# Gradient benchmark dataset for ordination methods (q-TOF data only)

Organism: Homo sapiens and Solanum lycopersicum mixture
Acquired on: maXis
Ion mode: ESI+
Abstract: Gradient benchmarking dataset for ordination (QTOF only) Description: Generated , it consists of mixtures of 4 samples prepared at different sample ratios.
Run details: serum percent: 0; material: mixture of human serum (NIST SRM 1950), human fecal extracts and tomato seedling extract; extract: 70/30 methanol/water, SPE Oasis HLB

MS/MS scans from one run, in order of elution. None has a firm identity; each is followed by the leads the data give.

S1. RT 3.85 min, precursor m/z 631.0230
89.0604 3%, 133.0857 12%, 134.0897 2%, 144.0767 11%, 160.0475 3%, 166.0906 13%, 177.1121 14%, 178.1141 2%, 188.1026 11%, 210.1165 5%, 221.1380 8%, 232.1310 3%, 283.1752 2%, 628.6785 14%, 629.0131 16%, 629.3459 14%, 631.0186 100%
Low-mass fragments fit 144.0767 C5H10N3O2+, 133.0857 C6H13O3+. Commonly read as 133.0857 (polyethylene glycol unit), though other structures fit.

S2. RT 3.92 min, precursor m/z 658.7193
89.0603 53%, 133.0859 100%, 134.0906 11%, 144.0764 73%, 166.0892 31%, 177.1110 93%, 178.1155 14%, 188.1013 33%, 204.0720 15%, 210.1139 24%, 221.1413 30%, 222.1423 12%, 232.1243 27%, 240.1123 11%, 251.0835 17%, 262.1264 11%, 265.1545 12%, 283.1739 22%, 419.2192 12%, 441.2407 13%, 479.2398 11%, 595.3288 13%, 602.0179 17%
Low-mass fragments fit 144.0764 C5H10N3O2+, 133.0859 C6H13O3+, 89.0603 C4H9O2+. Commonly read as 133.0859 (polyethylene glycol unit), 89.0603 (polyethylene glycol unit), though other structures fit.

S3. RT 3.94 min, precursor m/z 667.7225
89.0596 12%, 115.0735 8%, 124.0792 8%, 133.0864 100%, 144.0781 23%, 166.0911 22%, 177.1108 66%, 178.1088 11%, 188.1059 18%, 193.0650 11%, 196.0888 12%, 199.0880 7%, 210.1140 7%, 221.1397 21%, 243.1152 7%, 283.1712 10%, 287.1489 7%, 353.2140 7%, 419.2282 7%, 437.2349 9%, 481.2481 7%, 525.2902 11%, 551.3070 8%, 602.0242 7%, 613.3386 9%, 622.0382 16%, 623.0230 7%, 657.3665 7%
Low-mass fragments fit 133.0864 C6H13O3+, 89.0596 C4H9O2+. Commonly read as 133.0864 (polyethylene glycol unit), though other structures fit.

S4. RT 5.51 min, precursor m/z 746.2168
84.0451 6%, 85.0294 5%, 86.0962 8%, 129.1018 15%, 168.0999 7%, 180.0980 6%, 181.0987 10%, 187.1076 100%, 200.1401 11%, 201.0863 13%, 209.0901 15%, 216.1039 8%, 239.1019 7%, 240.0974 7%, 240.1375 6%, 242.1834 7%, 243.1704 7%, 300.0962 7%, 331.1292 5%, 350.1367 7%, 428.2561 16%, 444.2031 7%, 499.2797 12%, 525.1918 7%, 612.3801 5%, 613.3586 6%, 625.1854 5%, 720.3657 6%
Low-mass fragments fit 129.1018 C6H13N2O+, 86.0962 C5H12N+.

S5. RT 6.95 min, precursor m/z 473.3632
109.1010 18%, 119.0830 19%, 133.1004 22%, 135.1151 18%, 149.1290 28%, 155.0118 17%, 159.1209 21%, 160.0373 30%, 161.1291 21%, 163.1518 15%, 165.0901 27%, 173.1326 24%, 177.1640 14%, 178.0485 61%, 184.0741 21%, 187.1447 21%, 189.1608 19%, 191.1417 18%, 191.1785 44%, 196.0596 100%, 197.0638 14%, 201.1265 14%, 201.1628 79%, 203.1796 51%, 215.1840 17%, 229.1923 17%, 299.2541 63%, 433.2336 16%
Low-mass fragments fit 173.1326 C13H17+, 149.1290 C6H17N2O2+, 109.1010 C8H13+.

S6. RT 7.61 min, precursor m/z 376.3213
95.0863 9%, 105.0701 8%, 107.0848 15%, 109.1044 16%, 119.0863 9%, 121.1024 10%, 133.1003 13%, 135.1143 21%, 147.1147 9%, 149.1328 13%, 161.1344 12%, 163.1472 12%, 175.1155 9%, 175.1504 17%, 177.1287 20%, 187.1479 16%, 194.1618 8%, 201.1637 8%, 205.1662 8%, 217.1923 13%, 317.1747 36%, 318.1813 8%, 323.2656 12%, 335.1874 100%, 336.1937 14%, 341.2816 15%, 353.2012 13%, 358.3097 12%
The ion is C24H42NO2+. A better scan would help confirm this. Some main peaks are unassigned, so the spectrum may be mixed.

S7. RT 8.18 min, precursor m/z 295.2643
79.0552 27% [C6H7+], 83.0879 11%, 91.0543 60% [C7H7+], 93.0706 42% [C7H9+], 95.0512 19%, 95.0865 79% [C7H11+], 105.0715 100%, 106.0747 11%, 107.0856 64% [C8H11+ (C11H24O2 lost)], 109.0652 17% [C7H9O+ (C12H26O lost)], 109.1017 44% [C8H13+ (C11H22O2 lost)], 113.0596 13% [C6H9O2+ (C13H26 lost)], 119.0856 31% [C9H11+ (C10H24O2 lost)], 121.0995 34%, 123.0811 14% [C8H11O+ (C11H24O lost)], 123.1133 15%, 128.0644 9%, 133.1018 26% [C10H13+ (C9H22O2 lost)], 135.1171 23% [C10H15+ (C9H20O2 lost)], 147.1167 24% [C11H15+ (C8H20O2 lost)], 151.1108 31% [C10H15O+ (C9H20O lost)], 152.1134 12%, 154.9388 10%, 161.1337 23%, 162.1389 11%, 165.1310 16%, 179.1422 17% [C12H19O+ (C7H16O lost)], 277.2114 18%
Best ion formula, uncertain: C19H35O2+. This ion alone may not settle the call.

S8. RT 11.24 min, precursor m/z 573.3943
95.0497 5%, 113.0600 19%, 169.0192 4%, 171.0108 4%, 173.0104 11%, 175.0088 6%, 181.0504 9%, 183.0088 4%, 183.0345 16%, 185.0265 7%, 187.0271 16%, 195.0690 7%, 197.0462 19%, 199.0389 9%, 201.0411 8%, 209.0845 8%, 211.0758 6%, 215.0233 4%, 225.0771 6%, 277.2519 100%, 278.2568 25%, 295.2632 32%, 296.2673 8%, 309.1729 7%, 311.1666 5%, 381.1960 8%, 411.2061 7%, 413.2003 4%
Low-mass fragments fit 113.0600 C6H9O2+, 95.0497 C6H7O+.
